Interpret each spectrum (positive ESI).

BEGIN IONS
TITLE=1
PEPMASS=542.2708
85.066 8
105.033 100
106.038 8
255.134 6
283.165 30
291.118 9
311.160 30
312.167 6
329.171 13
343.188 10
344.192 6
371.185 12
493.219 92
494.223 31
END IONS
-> Tentative formulas, best first: C28H41NNaO8+ 0.11. Eluted at 231 s.

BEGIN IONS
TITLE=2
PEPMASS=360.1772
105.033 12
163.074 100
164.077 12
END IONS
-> [M+NH4]+ of C20H22O5; best candidate, uncertain: Di(propylene glycol) dibenzoate, CC(COCC(C)OC(=O)c1ccccc1)OC(=O)c1ccccc1. Eluted at 231 s.
Ranked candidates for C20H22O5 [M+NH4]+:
- 0.63 Di(propylene glycol) dibenzoate, CC(COCC(C)OC(=O)c1ccccc1)OC(=O)c1ccccc1
- 0.14 2-(2-benzoyloxypropoxy)propyl benzoate, CC(COC(=O)c1ccccc1)OCC(C)OC(=O)c1ccccc1
- 0.06 2-(1-benzoyloxypropan-2-yloxy)propyl benzoate, CC(COC(=O)c1ccccc1)OC(C)COC(=O)c1ccccc1
- 0.04 3-(3-benzoyloxypropoxy)propyl benzoate, O=C(OCCCOCCCOC(=O)c1ccccc1)c1ccccc1
- 0.13 something else

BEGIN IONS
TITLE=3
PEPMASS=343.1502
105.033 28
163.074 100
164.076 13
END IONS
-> [M+H]+ of C20H22O5; best candidate, uncertain: Di(propylene glycol) dibenzoate, CC(COCC(C)OC(=O)c1ccccc1)OC(=O)c1ccccc1. Likely class: Benzene and substituted derivatives. Eluted at 232 s.
Ranked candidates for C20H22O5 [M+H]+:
- 0.61 Di(propylene glycol) dibenzoate, CC(COCC(C)OC(=O)c1ccccc1)OC(=O)c1ccccc1
- 0.11 2-(2-benzoyloxypropoxy)propyl benzoate, CC(COC(=O)c1ccccc1)OCC(C)OC(=O)c1ccccc1
- 0.10 3-(3-benzoyloxypropoxy)propyl benzoate, O=C(OCCCOCCCOC(=O)c1ccccc1)c1ccccc1
- 0.09 2-(1-benzoyloxypropan-2-yloxy)propyl benzoate, CC(COC(=O)c1ccccc1)OC(C)COC(=O)c1ccccc1
- 0.09 something else

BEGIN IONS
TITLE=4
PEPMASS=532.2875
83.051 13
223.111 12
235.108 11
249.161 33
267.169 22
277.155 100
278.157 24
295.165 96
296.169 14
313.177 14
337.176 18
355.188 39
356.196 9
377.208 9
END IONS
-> Tentative composition C29H42NO8+. A better scan would help confirm this. Eluted at 232 s.

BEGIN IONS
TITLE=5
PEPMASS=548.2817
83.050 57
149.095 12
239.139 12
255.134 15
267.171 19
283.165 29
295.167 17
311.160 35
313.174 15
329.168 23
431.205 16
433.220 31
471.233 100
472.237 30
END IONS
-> Tentative composition C29H42NO9+. A better scan would help confirm this. Eluted at 233 s.

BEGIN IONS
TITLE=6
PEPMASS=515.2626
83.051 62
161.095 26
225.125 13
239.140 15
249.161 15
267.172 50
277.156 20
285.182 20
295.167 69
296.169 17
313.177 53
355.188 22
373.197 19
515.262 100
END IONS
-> Tentative composition C29H39O8+. Likely class: Prenol lipids. Eluted at 234 s.

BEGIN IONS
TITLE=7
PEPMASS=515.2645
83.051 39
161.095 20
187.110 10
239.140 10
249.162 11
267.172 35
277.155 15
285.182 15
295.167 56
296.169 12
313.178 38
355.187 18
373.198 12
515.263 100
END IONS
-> Tentative composition C29H39O8+. Likely class: Prenol lipids. Eluted at 235 s.

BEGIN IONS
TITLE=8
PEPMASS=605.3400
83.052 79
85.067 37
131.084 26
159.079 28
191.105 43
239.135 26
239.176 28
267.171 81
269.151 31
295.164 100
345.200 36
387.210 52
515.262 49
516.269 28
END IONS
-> Tentative composition C32H49N2O9+. This ion alone may not settle the call. Eluted at 236 s.

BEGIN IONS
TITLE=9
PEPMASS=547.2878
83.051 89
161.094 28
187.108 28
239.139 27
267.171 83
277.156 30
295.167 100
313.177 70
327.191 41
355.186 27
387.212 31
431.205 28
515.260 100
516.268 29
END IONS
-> Precursor loses CH4O to 515.260. Tentative composition C30H43O9+. Eluted at 236 s.
Ranked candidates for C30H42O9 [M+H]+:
- 0.31 CC=C(C)C(=O)OC1C(C)=CC23OC2(CC(C)C3OC(C)=O)C(=O)C(C)C(OC(C)=O)C2C(C1OC)C2(C)C
- 0.69 something else

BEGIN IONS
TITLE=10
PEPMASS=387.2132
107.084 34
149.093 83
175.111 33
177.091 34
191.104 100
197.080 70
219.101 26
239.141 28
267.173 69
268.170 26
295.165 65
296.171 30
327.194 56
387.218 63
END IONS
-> Precursor loses C2H4O2 to 327.194. Eluted at 237 s.

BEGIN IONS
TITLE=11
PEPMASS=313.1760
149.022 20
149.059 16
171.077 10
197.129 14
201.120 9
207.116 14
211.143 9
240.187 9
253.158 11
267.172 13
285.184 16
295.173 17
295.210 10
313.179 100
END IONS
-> Precursor loses CH2O2 to 267.172. Tentative composition C20H25O3+. A better scan would help confirm this. Eluted at 239 s.

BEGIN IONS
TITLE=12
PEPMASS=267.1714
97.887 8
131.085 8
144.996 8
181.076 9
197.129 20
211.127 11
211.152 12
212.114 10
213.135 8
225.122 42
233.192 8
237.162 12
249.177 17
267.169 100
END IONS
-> Precursor loses CH2O to 237.162. Eluted at 239 s.

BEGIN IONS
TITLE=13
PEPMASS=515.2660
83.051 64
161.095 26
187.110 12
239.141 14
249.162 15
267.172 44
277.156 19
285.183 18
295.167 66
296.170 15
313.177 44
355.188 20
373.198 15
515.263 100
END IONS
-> Tentative composition C29H39O8+. Likely class: Prenol lipids. Eluted at 239 s.

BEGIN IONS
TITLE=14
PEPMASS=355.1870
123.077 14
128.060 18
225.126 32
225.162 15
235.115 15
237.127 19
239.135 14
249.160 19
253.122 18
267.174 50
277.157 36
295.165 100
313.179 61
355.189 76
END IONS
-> Precursor loses C2H2O to 313.179, C2H4O2 to 295.165. Tentative composition C22H27O4+. May be an in-source fragment. Eluted at 240 s.

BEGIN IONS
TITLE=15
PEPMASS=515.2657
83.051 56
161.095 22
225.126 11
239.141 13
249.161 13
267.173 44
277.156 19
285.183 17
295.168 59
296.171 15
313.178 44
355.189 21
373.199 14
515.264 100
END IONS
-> Tentative composition C29H39O8+. Likely class: Prenol lipids. Eluted at 240 s.

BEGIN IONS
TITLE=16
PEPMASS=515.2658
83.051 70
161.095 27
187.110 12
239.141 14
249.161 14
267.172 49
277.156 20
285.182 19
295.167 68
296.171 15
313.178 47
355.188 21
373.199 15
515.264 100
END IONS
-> Tentative composition C29H39O8+. Eluted at 240 s.

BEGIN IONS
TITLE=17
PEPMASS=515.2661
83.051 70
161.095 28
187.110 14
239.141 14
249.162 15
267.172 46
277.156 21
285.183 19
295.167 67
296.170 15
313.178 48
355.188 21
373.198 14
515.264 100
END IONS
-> Tentative composition C29H39O8+. Likely class: Prenol lipids. Eluted at 241 s.

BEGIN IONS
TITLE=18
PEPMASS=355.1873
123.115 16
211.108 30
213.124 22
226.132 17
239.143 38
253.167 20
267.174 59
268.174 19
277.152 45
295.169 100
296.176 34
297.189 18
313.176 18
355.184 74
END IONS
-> Precursor loses C2H2O to 313.176. Eluted at 242 s.

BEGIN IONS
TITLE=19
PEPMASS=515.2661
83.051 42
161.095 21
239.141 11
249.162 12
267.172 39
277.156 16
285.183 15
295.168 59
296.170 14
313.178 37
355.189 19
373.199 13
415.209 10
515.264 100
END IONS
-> Tentative composition C29H39O8+. Likely class: Prenol lipids. Eluted at 242 s.

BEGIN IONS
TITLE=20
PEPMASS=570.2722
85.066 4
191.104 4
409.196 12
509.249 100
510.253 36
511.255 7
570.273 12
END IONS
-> Tentative composition C31H40NO9+. A better scan would help confirm this. Eluted at 242 s.

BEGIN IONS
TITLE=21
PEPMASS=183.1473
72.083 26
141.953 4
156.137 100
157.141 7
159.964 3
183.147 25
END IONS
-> Precursor loses HCN to 156.137. Likely formula C10H18N2O ([M+H]+, ion C10H19N2O+). A better scan would help confirm this. Eluted at 243 s.
Ranked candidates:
- 0.07 N-(1-cyano-2-methylpropyl)-3-methylbutanamide, CC(C)CC(=O)NC(C#N)C(C)C as [M+H]+
- 0.03 Valrocemide, CCCC(CCC)C(=O)NCC(N)=O as [M+H-H2O]+
- 0.03 N-(1-cyano-2-methylpropyl)-2,2-dimethylpropanamide, CC(C)C(C#N)NC(=O)C(C)(C)C as [M+H]+
- 0.87 something else

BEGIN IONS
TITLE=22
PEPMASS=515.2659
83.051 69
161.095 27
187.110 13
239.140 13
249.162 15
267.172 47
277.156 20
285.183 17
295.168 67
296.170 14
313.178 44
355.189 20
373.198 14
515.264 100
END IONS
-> Tentative composition C29H39O8+. Likely class: Prenol lipids. Eluted at 243 s.

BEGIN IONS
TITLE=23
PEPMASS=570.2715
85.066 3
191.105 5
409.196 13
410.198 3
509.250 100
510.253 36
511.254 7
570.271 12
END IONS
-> The ion is C31H40NO9+. Likely class: Prenol lipids. A better scan would help confirm this. Eluted at 243 s.

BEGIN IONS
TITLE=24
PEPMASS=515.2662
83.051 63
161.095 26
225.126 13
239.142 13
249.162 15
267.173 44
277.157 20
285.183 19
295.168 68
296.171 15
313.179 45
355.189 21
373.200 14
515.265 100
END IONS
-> Tentative composition C29H39O8+. Eluted at 244 s.

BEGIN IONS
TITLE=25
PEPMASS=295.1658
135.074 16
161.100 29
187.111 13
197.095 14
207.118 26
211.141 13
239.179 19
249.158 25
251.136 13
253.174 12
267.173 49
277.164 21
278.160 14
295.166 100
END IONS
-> Precursor loses CO to 267.173, CH2O2 to 249.158. Tentative composition C20H23O2+. A better scan would help confirm this. Eluted at 245 s.

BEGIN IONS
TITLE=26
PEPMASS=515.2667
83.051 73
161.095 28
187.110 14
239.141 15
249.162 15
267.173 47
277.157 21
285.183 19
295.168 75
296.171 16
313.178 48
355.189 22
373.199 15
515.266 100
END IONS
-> Tentative composition C29H39O8+. Likely class: Prenol lipids. Eluted at 246 s.

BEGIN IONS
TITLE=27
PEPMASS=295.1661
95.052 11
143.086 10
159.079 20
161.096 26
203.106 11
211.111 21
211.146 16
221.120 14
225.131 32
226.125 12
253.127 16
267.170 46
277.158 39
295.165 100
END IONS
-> Precursor loses CO to 267.170. Tentative composition C20H23O2+. A better scan would help confirm this. Eluted at 247 s.

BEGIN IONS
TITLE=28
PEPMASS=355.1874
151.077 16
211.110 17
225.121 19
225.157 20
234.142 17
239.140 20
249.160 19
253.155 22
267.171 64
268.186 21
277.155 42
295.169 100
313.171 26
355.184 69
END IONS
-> Precursor loses C2H4O2 to 295.169. Eluted at 247 s.

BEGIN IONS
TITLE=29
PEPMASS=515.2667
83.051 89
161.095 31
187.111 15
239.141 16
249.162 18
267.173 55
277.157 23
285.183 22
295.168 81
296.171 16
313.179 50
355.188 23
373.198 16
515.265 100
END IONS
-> Tentative composition C29H39O8+. Eluted at 247 s.

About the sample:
Source given for the study: eudicotyledons
Acquired on: Maxis II q-TOF
Preparation in this study: Plant extracts analysed on a Maxis II q-TOF with MS2 acquisition; solvent blanks and pooled QC injections interspersed.
Material: stem
Title: Various plant parts
